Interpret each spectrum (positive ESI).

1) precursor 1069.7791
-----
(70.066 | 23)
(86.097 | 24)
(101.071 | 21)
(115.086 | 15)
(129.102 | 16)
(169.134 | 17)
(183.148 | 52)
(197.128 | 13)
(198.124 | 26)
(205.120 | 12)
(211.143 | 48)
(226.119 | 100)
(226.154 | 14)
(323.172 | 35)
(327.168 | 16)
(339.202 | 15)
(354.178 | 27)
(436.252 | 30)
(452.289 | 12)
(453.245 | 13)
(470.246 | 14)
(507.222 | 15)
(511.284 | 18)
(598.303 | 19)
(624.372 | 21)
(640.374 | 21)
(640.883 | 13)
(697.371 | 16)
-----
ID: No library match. No formula scored well. By mass alone: 169.134 C9H17N2O+, 115.086 C5H11N2O+, 101.071 C4H9N2O+, 86.097 C5H12N+, 70.066 C4H8N+. Possible markers: 86.097 (leucine or isoleucine immonium), 70.066 (proline immonium). RT = 5.1 min

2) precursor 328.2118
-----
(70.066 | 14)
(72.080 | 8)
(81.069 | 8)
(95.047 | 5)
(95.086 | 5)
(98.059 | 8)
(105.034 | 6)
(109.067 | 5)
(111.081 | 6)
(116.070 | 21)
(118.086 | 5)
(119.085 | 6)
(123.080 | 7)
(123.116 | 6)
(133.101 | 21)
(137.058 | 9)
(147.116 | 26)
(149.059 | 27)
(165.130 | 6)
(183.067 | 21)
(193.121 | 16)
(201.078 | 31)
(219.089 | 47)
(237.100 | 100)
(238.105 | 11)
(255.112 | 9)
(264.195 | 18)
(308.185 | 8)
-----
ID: Composition C17H30NO5+; not identified further. This scan alone may not settle the call. Much of the strong signal is not assigned to this ion. RT = 5.2 min

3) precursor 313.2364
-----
(97.064 | 7) [C6H9O+]
(105.033 | 33) [C7H5O+]
(109.064 | 6) [C7H9O+]
(121.102 | 6) [C9H13+ (C9H20O4 lost)]
(123.081 | 5) [C8H11O+ (C10H22O3 lost)]
(149.058 | 100) [C9H9O2+ (C9H24O2 lost)]
(150.062 | 7)
(175.029 | 6)
(183.068 | 13)
(201.079 | 27)
(219.088 | 13)
(237.100 | 27)
(255.113 | 5)
(311.176 | 7)
-----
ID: Ion formula probably C18H33O4+. The call may need more than this one scan. RT = 5.4 min

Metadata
Species: Homo sapiens
Acquired on: maXis
Preparation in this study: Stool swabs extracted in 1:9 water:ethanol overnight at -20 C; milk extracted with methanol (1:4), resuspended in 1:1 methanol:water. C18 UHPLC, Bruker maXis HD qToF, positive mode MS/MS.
This injection: clinical group: preterm infant; material: milk feed; method: C18 RP-UHPLC, positive mode, Bruker maXis
Study: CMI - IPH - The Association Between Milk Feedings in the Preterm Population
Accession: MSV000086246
